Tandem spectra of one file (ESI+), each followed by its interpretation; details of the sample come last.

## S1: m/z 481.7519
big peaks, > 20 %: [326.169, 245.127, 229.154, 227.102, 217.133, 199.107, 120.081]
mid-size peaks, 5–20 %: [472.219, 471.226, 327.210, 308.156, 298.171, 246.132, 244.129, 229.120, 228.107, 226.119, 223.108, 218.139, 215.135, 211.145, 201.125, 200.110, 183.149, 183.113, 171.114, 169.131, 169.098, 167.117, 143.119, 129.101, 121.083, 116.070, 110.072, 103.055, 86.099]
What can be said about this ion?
Small ions: 116.070 C5H10NO2+. Observed at 248 s.

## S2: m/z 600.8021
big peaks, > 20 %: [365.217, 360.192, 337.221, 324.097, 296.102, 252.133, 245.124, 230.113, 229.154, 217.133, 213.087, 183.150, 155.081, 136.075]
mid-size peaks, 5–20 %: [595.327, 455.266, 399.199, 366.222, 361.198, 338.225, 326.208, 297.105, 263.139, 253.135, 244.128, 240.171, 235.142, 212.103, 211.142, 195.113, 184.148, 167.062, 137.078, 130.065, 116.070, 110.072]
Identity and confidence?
Small ions: 116.070 C5H10NO2+. Observed at 253 s.

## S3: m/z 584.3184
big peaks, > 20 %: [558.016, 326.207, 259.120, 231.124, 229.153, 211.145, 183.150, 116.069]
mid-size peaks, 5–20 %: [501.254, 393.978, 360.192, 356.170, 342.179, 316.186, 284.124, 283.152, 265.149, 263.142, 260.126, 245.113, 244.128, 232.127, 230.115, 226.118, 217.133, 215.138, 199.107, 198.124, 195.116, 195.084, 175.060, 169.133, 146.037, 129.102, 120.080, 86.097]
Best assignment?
Small ions: 116.069 C5H10NO2+, 86.097 C5H12N+. Observed at 275 s.

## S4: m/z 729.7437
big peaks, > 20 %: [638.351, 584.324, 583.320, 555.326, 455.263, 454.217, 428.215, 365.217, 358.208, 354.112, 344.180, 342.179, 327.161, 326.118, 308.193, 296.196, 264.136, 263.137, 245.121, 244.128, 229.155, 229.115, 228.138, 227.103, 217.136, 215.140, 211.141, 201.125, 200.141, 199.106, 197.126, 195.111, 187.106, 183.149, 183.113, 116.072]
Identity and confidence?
Small ions: 116.072 C5H10NO2+. Observed at 276 s.

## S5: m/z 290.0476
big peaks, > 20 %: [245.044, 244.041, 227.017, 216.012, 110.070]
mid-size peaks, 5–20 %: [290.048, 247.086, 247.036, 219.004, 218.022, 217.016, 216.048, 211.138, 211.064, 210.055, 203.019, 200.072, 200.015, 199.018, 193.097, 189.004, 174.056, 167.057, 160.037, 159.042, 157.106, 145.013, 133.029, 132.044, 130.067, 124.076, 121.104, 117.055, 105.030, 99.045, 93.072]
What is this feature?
C14H12NO4S+; most likely C14H11NO4S as [M+H]+. No structure assigned. A better scan would help confirm this. Estimated probability 0.92. Observed at 284 s.
Annotated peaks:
99.045 = C5H7O2+
130.067 = C9H8N+
132.044 = C8H6NO+
133.029 = C8H5O2+
174.056 = C10H8NO2+
200.015 = C11H6NOS+ loss of C3H6O3
200.072 = C12H10NO2+ loss of C2H2O2S
210.055 = C13H8NO2+ loss of CH4O2S
216.012 = C11H6NO2S+ loss of C3H6O2
216.048 = C12H10NOS+ loss of C2H2O3
227.017 = C13H7O2S+ loss of CH5NO2
244.041 = C13H10NO2S+ loss of CH2O2
290.048 = precursor
Ranked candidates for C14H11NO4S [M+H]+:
0.18 O=C1C2=C(SCCC(C(=O)O)N2)C(=O)c2ccccc21 (in silico)
0.82 something else

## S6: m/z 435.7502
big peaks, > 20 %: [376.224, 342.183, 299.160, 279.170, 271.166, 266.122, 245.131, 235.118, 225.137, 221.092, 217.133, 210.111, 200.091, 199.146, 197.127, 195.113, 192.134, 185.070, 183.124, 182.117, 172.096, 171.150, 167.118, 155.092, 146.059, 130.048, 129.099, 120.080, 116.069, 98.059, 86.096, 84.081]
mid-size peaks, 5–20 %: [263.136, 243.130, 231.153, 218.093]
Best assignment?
Small ions: 116.069 C5H10NO2+, 86.096 C5H12N+, 84.081 C5H10N+. Often a marker: 86.096 (leucine or isoleucine immonium), 84.081 (lysine or pipecolate immonium); isomers are possible. Observed at 290 s.

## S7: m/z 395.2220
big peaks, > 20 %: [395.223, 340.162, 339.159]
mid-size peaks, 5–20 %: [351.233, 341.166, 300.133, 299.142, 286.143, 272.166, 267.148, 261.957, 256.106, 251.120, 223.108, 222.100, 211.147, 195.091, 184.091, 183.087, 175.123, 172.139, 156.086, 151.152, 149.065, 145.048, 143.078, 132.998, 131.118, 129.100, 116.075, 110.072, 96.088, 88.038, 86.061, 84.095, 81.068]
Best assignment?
Neutral losses: C4H8 to 339.159. Small ions: 88.038 C3H6NO2+, 86.061 C4H8NO+. Observed at 309 s.

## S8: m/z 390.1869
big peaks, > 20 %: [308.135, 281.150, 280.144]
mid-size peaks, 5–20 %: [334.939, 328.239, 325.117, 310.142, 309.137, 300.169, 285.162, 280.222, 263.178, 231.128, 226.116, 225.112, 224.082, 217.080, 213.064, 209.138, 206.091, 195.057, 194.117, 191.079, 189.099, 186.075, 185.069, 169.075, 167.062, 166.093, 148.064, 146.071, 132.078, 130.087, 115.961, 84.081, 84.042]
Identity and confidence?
Formula candidates: C16H28N3O8+ 0.11. Small ions: 84.081 C5H10N+. Observed at 316 s.

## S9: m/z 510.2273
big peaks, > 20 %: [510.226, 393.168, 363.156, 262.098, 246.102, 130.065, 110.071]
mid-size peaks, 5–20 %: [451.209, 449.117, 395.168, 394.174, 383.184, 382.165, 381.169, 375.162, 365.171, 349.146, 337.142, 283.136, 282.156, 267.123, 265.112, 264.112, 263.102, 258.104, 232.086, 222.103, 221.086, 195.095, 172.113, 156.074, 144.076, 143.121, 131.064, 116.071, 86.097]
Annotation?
Small ions: 116.071 C5H10NO2+, 86.097 C5H12N+. Observed at 322 s.

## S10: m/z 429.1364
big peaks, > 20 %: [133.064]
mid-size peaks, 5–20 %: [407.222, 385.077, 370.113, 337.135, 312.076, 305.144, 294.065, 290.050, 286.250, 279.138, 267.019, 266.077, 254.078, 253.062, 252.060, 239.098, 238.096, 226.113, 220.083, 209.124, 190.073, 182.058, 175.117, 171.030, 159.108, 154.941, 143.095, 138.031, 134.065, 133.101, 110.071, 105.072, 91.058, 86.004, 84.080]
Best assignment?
Formula candidates: C19H26KN4O3S+ 0.72. The first would be C19H26N4O3S as [M+K]+. If C19H26KN4O3S+: fragments: 385.077 C16H18KN4O3S+, 220.083 C9H15KN3O+, 190.073 C8H13KN3+, 175.117 C6H15N4O2+, 133.101 C10H13+, 133.064 C9H9O+, 110.071 C5H8N3+, 91.058 C4H11S+, 84.080 C5H10N+. Observed at 346 s.

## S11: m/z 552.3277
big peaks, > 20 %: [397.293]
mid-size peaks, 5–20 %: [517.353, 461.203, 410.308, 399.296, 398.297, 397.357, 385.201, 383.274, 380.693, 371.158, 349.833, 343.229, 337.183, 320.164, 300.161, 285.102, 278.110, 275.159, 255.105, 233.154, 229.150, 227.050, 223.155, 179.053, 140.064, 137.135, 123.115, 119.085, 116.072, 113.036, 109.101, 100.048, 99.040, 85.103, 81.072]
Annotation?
Small ions: 116.072 C5H10NO2+, 85.103 C6H13+, 81.072 C6H9+. Observed at 386 s.

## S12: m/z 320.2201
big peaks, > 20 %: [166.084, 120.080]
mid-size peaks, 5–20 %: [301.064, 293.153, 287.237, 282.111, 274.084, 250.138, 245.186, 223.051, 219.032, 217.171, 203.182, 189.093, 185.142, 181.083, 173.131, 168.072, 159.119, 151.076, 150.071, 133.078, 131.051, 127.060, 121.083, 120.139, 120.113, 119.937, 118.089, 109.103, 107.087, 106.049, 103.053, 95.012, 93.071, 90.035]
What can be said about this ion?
C19H30NO3+; most likely C19H29NO3 as [M+H]+. No structure assigned. Class: Carboxylic acids and derivatives. Estimated probability 0.82. Observed at 387 s.
Annotated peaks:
90.035 = C6H4N+
93.071 = C7H9+
95.012 = C5H3O2+
103.053 = C8H7+
106.049 = C3H8NO3+
107.087 = C8H11+
120.080 = C8H10N+
131.051 = C9H7O+
151.076 = C9H11O2+
159.119 = C12H15+
173.131 = C13H17+
189.093 = C12H13O2+
203.182 = C15H23+
Ranked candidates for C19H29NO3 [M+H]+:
0.14 Phe-C10:0, CCCCCCCCCC(=O)NC(Cc1ccccc1)C(=O)O
0.86 something else

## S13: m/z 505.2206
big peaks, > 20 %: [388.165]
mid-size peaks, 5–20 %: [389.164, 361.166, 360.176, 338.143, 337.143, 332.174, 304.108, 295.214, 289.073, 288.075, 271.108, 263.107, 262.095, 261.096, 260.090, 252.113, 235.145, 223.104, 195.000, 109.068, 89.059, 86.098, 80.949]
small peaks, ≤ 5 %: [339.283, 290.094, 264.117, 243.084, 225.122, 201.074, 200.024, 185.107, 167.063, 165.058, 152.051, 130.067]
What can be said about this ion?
Small ions: 89.059 C4H9O2+, 86.098 C5H12N+. Observed at 392 s.

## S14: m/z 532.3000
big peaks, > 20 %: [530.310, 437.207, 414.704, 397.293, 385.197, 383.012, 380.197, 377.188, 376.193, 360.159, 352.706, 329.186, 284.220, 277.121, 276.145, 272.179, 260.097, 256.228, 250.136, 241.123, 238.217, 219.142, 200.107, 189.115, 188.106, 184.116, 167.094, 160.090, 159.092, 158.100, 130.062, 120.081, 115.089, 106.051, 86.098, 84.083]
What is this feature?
Small ions: 86.098 C5H12N+, 84.083 C5H10N+. Often a marker: 86.098 (leucine or isoleucine immonium), 84.083 (lysine or pipecolate immonium); isomers are possible. Observed at 393 s.

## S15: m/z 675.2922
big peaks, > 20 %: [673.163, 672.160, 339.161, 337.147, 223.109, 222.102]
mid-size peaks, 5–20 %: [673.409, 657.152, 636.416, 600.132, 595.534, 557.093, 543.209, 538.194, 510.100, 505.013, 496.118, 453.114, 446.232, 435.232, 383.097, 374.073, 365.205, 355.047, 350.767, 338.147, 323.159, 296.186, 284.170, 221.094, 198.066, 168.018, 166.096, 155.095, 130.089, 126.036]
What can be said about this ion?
Not annotated. Observed at 396 s.

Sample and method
Source given for the study: environmental samples
Acquired on: maXis
Study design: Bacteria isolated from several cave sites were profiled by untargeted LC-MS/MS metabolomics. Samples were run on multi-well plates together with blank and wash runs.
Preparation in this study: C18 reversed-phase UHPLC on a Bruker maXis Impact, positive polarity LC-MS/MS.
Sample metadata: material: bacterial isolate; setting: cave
Title: Cave Bacteria Metabolic Profiling
Repository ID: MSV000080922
